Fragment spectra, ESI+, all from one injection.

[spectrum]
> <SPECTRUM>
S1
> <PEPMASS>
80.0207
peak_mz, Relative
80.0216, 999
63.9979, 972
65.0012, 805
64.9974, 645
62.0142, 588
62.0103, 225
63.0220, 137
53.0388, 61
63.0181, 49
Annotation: Mass differences fit H2O to 62.0103. RT 18.9 min.

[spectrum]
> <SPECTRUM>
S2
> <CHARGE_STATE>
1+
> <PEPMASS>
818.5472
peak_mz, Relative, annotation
131.0705, 999, C6H11O3+
59.0494, 920, C3H7O+
103.0756, 189, C5H11O2+
117.0912, 116, C6H13O2+
57.0338, 31, 
Annotation: Best ion formula, uncertain: C39H80NO16+. (p = 0.58). RT 19.1 min.

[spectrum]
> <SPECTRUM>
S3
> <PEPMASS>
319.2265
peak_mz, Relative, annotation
319.2254, 999, C20H31O3+ precursor
301.2166, 231, C20H29O2+
109.1013, 203, C8H13+
95.0858, 172, C7H11+
273.2219, 145, C19H29O+
301.1791, 140, 
287.1994, 139, 
301.1594, 136, 
287.1628, 123, 
107.0856, 118, C8H11+
121.1013, 108, C9H13+
273.1832, 108, 
135.1170, 107, C10H15+
273.1650, 104, 
149.1327, 104, C11H17+
123.1171, 96, C9H15+
81.0701, 95, C6H9+
133.1015, 91, C10H13+
Annotation: Ion formula C20H31O3+; adduct and structure open. A better scan would help confirm this. (p = 0.98). RT 19.1 min.
Candidates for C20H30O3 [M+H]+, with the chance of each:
Steviol, C=C1CC23CCC4C(C)(C(=O)O)CCCC4(C)C2CCC1(O)C3: 14%
Isosteviol, CC12CCC3C(CCC4C(C)(C(=O)O)CCCC34C)(CC1=O)C2: 4%
other: 82%

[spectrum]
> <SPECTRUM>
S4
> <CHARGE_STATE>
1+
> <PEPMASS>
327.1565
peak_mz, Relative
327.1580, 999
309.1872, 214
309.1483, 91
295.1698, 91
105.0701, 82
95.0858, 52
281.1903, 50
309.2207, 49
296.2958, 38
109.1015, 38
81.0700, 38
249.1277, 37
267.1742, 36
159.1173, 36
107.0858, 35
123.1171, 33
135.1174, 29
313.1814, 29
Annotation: Likely formula C18H24O4 ([M+Na]+, ion C18H24NaO4+). RT 18.9 min.

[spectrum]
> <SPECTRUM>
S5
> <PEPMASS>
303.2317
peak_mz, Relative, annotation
303.2320, 999, C20H31O2+ precursor
257.1538, 569, 
285.1487, 348, 
109.1014, 126, C8H13+
147.1171, 117, C11H15+
285.2216, 110, C20H29O+
121.1013, 106, C9H13+
95.0857, 105, C7H11+
133.1014, 100, C10H13+
81.0700, 89, C6H9+
151.1120, 77, C10H15O+
285.1849, 72, 
107.0857, 69, C8H11+
135.1171, 67, C10H15+
271.1680, 64, 
139.1119, 64, C9H15O+
119.0858, 63, C9H11+
165.1277, 60, C11H17O+
Annotation: Ion formula C20H31O2+; adduct and structure open. (p = 1.00). RT 18.9 min.

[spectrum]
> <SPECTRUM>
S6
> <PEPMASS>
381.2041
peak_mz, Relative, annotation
381.2045, 999, C22H30NaO4+ precursor
363.1944, 235, C22H28NaO3+
363.2336, 84, 
109.1014, 45, C8H13+
335.2396, 41, 
81.0701, 36, C6H9+
349.1799, 36, 
95.0858, 31, C7H11+
135.1173, 29, C10H15+
207.7685, 29, 
107.0857, 27, C8H11+
133.1015, 25, C10H13+
363.1574, 25, 
145.1016, 22, C11H13+
173.1331, 21, C13H17+
159.1172, 21, C12H15+
123.1173, 21, C9H15+
121.1016, 21, C9H13+
Annotation: Best ion formula, uncertain: C22H30NaO4+. (p = 0.87). RT 19.1 min.

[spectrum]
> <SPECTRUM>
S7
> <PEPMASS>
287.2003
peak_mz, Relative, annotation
287.2010, 999, C19H27O2+ precursor
269.1537, 262, 
269.1902, 248, C19H25O+
241.1956, 231, C18H25+
227.1800, 195, C17H23+
241.1589, 134, C17H21O+
95.0858, 132, C7H11+
185.1329, 127, C14H17+
81.0701, 119, C6H9+
273.1487, 119, 
159.1169, 116, C12H15+
145.1014, 100, C11H13+
227.1437, 96, C16H19O+
157.1015, 95, C12H13+
213.1641, 94, C16H21+
171.1174, 94, C13H15+
199.1485, 88, C15H19+
109.1015, 87, C8H13+
Annotation: Ion formula C19H27O2+; adduct and structure open. (p = 0.99). RT 19.0 min.

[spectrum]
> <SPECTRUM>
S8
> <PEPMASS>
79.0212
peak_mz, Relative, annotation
79.0213, 999, C2H7OS+ precursor
63.9979, 661, 
61.0109, 221, C2H5S+
62.0187, 57, 
62.9901, 22, 
Annotation: Dimethyl sulfoxide, C[S+](C)[O-]; C2H6OS, [M+H]+. No standard was run. (p = 0.90). RT 19.2 min.
Candidates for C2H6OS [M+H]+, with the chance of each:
Dimethyl sulfoxide, C[S+](C)[O-]: 90%
other: 10%

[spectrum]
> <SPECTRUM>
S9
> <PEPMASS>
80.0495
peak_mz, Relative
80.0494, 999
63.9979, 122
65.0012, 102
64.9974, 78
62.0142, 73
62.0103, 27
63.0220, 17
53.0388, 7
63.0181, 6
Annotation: Best ion formula, uncertain: C5H6N+. RT 18.9 min.

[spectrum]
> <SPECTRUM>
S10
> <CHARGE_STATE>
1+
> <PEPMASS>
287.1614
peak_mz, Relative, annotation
287.1632, 999, C16H24NaO3+ precursor
269.1535, 169, 
241.1955, 147, 
269.1902, 114, 
227.1797, 104, 
273.1486, 81, 
171.1170, 71, C13H15+
95.0857, 71, C7H11+
241.1591, 70, 
213.1641, 63, C16H21+
145.1014, 61, C11H13+
159.1172, 56, C12H15+
185.1328, 53, C14H17+
109.1015, 52, C8H13+
199.1486, 48, C15H19+
147.1172, 47, C11H15+
107.0857, 46, C8H11+
133.1015, 46, C10H13+
Annotation: Best ion formula, uncertain: C16H24NaO3+. This ion alone may not settle the call. (p = 0.50). RT 19.0 min.

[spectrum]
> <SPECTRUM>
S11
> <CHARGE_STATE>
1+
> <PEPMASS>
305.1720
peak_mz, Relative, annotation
305.1719, 999, C16H26NaO4+ precursor
287.2006, 101, 
95.0857, 76, C7H11+
287.1424, 71, 
109.1016, 63, C8H13+
259.2061, 62, 
259.1480, 59, 
273.1481, 57, 
107.0857, 50, C8H11+
287.1616, 50, C16H24NaO3+
273.1841, 49, 
121.1016, 49, C9H13+
133.1014, 43, C10H13+
123.1171, 40, C9H15+
81.0701, 40, C6H9+
135.1166, 37, C10H15+
93.0699, 37, C7H9+
69.0699, 36, C5H9+
Annotation: Best ion formula, uncertain: C16H26NaO4+. (p = 0.59). RT 18.9 min.

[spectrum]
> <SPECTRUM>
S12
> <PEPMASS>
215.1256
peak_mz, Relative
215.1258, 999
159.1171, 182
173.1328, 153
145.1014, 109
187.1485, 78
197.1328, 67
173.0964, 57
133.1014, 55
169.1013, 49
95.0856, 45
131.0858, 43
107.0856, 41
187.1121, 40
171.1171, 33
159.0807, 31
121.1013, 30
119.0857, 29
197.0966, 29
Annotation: No annotation. RT 19.0 min.

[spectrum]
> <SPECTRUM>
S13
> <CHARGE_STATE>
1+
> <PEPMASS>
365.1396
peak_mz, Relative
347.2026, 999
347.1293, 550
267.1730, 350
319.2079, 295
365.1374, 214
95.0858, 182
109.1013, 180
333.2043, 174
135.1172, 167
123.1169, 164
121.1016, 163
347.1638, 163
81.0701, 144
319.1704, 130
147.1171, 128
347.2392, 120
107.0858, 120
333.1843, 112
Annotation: Mass differences fit H2O to 347.1293. Low-mass fragments fit 147.1171 C11H15+, 135.1172 C10H15+, 123.1169 C9H15+, 121.1016 C9H13+, 109.1013 C8H13+, 107.0858 C8H11+, 95.0858 C7H11+, 81.0701 C6H9+. RT 19.1 min.

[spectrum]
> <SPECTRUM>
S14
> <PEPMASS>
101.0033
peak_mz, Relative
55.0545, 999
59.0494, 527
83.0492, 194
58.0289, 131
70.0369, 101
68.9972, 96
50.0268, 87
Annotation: Ion formula C2H6NaOS+; adduct and structure open. This ion alone may not settle the call. RT 19.2 min.

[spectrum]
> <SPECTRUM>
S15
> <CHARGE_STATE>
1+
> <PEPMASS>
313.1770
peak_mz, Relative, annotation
313.1780, 999, C18H26NaO3+ precursor
295.1697, 103, 
295.2083, 103, 
81.0701, 83, C6H9+
95.0857, 73, C7H11+
281.1527, 72, C17H22NaO2+
267.1750, 70, 
87.0266, 70, 
299.1640, 58, 
109.1014, 57, C8H13+
67.0544, 47, C5H7+
107.0858, 38, C8H11+
69.0700, 36, C5H9+
211.1147, 36, 
133.1015, 30, C10H13+
123.1169, 30, C9H15+
253.1587, 30, C18H21O+
121.1012, 28, C9H13+
Annotation: Best ion formula, uncertain: C18H26NaO3+. This ion alone may not settle the call. (p = 0.87). RT 19.0 min.

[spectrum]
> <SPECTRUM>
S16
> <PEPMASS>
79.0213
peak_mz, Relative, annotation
79.0213, 999, C2H7OS+ precursor
63.9979, 670, 
61.0109, 220, C2H5S+
62.0187, 52, 
62.9901, 24, 
Annotation: Dimethyl sulfoxide, C[S+](C)[O-]; C2H6OS, [M+H]+. No standard was run. (p = 0.90). RT 19.0 min.
Candidates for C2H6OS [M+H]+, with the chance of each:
Dimethyl sulfoxide, C[S+](C)[O-]: 90%
other: 10%

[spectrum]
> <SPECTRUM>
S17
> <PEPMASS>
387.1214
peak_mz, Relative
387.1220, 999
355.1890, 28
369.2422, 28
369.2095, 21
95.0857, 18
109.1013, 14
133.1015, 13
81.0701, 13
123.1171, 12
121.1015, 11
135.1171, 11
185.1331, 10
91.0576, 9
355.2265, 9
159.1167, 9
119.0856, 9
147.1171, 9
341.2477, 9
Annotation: Low-mass fragments fit 159.1167 C12H15+, 147.1171 C11H15+, 135.1171 C10H15+, 133.1015 C10H13+, 123.1171 C9H15+, 121.1015 C9H13+, 119.0856 C9H11+, 109.1013 C8H13+, 95.0857 C7H11+, 81.0701 C6H9+. RT 18.9 min.

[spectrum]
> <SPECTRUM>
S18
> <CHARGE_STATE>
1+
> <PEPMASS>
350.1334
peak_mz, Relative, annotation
350.1335, 999, C17H21FN3O2S+ precursor
271.1481, 247, C16H18FN3+•
270.1402, 175, C16H17FN3+
243.1169, 68, C11H19N2O2S+
272.1559, 61, C16H19FN3+
256.1244, 13, C15H15FN3+
Annotation: Likely formula C17H20FN3O2S ([M+H]+, ion C17H21FN3O2S+). (p = 0.74). RT 19.2 min.
Candidates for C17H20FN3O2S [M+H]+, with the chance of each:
C=Cc1c(-c2ccc(F)cc2)nc(N(C)S(C)(=O)=O)nc1C(C)C: 27%
other: 73%

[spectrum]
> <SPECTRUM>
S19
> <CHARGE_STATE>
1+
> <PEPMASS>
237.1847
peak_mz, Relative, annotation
237.1850, 999, C15H25O2+ precursor
195.1171, 683, 
209.1329, 663, 
177.1640, 637, C13H21+
95.0858, 595, C7H11+
121.1014, 483, C9H13+
135.1172, 481, C10H15+
81.0701, 477, C6H9+
109.1015, 430, C8H13+
107.0858, 428, C8H11+
219.1749, 422, C15H23O+
181.1227, 415, C11H17O2+
191.1800, 403, C14H23+
181.1016, 346, 
163.1487, 292, C12H19+
194.0971, 271, 
191.1432, 253, C13H19O+
69.0700, 253, C5H9+
Annotation: Likely formula C15H24O2 ([M+H]+, ion C15H25O2+). (p = 0.84). RT 19.1 min.

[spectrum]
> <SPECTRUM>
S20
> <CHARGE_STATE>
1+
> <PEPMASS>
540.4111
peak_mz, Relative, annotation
57.0338, 999, C3H5O+
59.0494, 283, C3H7O+
157.1226, 263, C9H17O2+
99.0807, 209, C6H11O+
115.0756, 153, C6H11O2+
117.0912, 69, C6H13O2+
81.0701, 55, C6H9+
101.0963, 33, 
Annotation: Likely formula C27H54O9 ([M+NH4]+, ion C27H58NO9+). Likely class: Organooxygen compounds. (p = 0.90). RT 18.9 min.
Candidates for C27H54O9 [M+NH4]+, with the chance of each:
C=CCOCC(C)OCC(C)OCC(C)OCC(C)OCC(C)OCC(C)OCC(C)OCC(C)O (in silico): 19%
C=CCOC(C)COC(C)COC(C)COC(C)COC(C)COC(C)COC(C)COC(C)CO (in silico): 3%
other: 78%

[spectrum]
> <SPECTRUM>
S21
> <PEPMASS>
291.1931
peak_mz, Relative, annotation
291.1942, 999, C16H28NaO3+ precursor
273.1849, 232, 
259.1675, 178, C15H24NaO2+
95.0857, 132, C7H11+
109.1015, 119, C8H13+
245.1905, 114, 
121.1014, 102, C9H13+
249.1848, 94, C16H25O2+
81.0701, 93, C6H9+
259.1333, 82, 
133.0649, 79, C9H9O+
273.1483, 73, 
107.0856, 72, C8H11+
135.1170, 71, C10H15+
231.1749, 71, C16H23O+
119.0858, 70, C9H11+
149.1328, 70, C11H17+
69.0701, 66, C5H9+
Annotation: Best ion formula, uncertain: C16H28NaO3+. A better scan would help confirm this. (p = 0.76). RT 19.1 min.

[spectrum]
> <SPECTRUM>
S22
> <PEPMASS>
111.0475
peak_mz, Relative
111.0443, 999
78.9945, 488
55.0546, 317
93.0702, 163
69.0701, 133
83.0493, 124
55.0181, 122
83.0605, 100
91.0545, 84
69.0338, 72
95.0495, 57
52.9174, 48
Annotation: No confident match or formula. RT 19.1 min.

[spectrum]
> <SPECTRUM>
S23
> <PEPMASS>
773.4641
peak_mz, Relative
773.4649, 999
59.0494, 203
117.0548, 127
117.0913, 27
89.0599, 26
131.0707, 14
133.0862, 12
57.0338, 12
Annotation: Low-mass fragments fit 133.0862 C6H13O3+, 131.0707 C6H11O3+, 117.0913 C6H13O2+, 117.0548 C5H9O3+, 89.0599 C4H9O2+, 59.0494 C3H7O+, 57.0338 C3H5O+. RT 19.0 min.

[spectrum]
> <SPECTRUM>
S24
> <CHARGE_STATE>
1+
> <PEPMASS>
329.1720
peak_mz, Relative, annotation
329.1731, 999, C18H26NaO4+ precursor
311.2017, 160, 
297.1856, 86, 
95.0858, 76, C7H11+
315.1958, 67, 
109.1014, 67, C8H13+
311.1642, 65, 
81.0701, 59, C6H9+
297.1483, 59, 
283.2060, 58, 
311.2374, 54, 
121.1017, 53, C9H13+
173.1329, 48, C13H17+
159.1174, 44, C12H15+
107.0859, 37, C8H11+
133.1015, 34, C10H13+
269.1904, 34, 
145.1018, 34, C11H13+
Annotation: Best ion formula, uncertain: C18H26NaO4+. The call may need more than this one scan. (p = 0.64). RT 19.1 min.

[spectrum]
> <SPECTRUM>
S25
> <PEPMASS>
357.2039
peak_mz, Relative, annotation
357.2048, 999, C20H30NaO4+ precursor
339.1952, 136, 
339.2337, 96, 
95.0858, 74, C7H11+
325.1794, 66, 
109.1017, 55, C8H13+
147.1171, 51, C11H15+
121.1016, 46, C9H13+
133.1017, 42, C10H13+
311.2018, 40, 
107.0858, 38, C8H11+
145.1018, 38, C11H13+
311.2395, 34, 
123.1173, 34, C9H15+
295.2052, 34, 
313.2154, 29, C19H30NaO2+
93.0702, 28, C7H9+
159.1174, 28, C12H15+
Annotation: Likely formula C20H30O4 ([M+Na]+, ion C20H30NaO4+). (p = 0.84). RT 19.1 min.

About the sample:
Acquired on: Q Exactive HF
Method: LC-HRMS Q Exactive HF, positive mode
Extract: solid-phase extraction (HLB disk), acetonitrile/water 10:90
Setting: river, Luxembourg monitoring
Material: river surface water
Study: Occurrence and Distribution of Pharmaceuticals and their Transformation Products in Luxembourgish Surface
